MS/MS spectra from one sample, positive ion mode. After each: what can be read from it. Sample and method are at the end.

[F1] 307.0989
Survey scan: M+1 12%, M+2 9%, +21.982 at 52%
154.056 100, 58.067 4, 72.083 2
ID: Tentatively 2-(Dimethylamino)ethanesulfonic acid, CN(C)CCS(=O)(=O)O (C4H11NO3S, [2M+H]+). This ion alone may not settle the call. Estimated probability 0.70. Retention 3.7 min.
Peak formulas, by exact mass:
- 58.067 C3H8N+
- 154.056 C4H12NO3S+

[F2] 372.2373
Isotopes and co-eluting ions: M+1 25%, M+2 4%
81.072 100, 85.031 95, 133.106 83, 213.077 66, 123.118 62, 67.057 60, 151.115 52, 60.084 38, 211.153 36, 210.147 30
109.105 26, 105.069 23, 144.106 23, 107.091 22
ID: Low-mass fragments fit 81.072 C6H9+. No confident formula. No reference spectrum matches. Retention 3.7 min.

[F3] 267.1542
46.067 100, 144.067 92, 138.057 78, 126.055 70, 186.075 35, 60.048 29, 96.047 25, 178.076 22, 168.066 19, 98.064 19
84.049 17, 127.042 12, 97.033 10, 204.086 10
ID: Low-mass fragments fit 96.047 C5H6NO+. No confident formula. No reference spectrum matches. Retention 4.0 min.

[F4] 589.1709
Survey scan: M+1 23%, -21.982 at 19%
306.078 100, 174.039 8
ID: Tentative composition C20H26N10NaO10+. Estimated probability 0.81. Retention 4.1 min.

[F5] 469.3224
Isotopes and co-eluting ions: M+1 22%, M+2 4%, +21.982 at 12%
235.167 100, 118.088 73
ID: Tentative composition C20H45N4O8+. Estimated probability 0.65. Retention 4.2 min.
Peak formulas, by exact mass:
- 118.088 C5H12NO2+
- 235.167 C10H23N2O4+

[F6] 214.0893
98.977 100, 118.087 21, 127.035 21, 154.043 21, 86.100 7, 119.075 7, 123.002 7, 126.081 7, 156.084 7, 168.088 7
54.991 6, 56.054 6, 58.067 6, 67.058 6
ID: Tentative composition C10H16NO2S+. Estimated probability 0.68. Retention 4.3 min.
Peak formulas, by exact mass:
- 58.067 C3H8N+
- 118.087 C5H12NO2+ loss of C5H4S

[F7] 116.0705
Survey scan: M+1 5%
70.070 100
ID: The ion is C5H10NO2+. Much of the strong signal is not assigned to this ion. Retention 4.9 min.

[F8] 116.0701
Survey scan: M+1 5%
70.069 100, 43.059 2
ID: The ion is C5H10NO2+. Much of the strong signal is not assigned to this ion. Retention 4.9 min.

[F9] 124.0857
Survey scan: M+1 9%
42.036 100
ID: Tentative composition C6H10N3+. This scan alone may not settle the call. Much of the strong signal is not assigned to this ion. Retention 4.9 min.

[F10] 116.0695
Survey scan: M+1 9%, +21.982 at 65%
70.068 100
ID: The ion is C5H10NO2+. This scan alone may not settle the call. Retention 5.1 min.

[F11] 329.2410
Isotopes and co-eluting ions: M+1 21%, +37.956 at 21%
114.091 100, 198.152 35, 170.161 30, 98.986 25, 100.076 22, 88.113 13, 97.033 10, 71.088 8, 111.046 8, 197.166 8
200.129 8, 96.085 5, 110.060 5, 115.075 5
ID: Low-mass fragments fit 88.113 C5H14N+. Candidate ion formulas, none certain: C17H33N2O4+ 0.13. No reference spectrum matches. Retention 5.1 min.

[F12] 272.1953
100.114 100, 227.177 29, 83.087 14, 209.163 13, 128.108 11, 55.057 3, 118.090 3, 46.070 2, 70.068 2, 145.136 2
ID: Precursor loses CH3NO to 227.177. No confident formula. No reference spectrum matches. Retention 5.1 min.

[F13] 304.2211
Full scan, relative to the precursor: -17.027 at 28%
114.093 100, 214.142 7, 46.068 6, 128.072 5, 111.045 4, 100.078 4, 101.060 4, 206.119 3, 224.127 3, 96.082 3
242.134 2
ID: Tentative composition C14H30N3O4+. Estimated probability 0.54. Retention 5.1 min.
Peak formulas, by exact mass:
- 111.045 C6H7O2+
- 114.093 C6H12NO+
- 128.072 C6H10NO2+

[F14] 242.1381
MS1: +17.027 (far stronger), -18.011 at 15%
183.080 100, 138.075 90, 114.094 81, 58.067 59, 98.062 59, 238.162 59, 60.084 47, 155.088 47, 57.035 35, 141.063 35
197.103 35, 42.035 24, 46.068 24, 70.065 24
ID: The ion is C12H20NO4+. This ion alone may not settle the call. Retention 5.1 min.

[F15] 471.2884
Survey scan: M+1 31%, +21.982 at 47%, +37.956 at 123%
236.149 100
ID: Tentatively C[N+](C)(C)C(CCOCC(O)CO)C(=O)[O-] (C10H21NO5, [2M+H]+). This ion alone may not settle the call. Estimated probability 0.60. Retention 5.2 min.
Peak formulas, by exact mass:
- 236.149 C10H22NO5+

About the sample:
Source: Haliotis discus hannai
Instrument: ABI Sciex 5600 TripleTOF
Material: hepatopancreas
Method: positive ion mode, HILIC
Acclimation: 30 °C for 62 days
Treatment: 31 °C acute heat for 3 hours
This injection: chromatography: HILIC; Acquity UPLC BEH Amide (100 x 2.1mm, 1.7µm); heat exposure: group H exposure to 31°C for 3hours
Dataset: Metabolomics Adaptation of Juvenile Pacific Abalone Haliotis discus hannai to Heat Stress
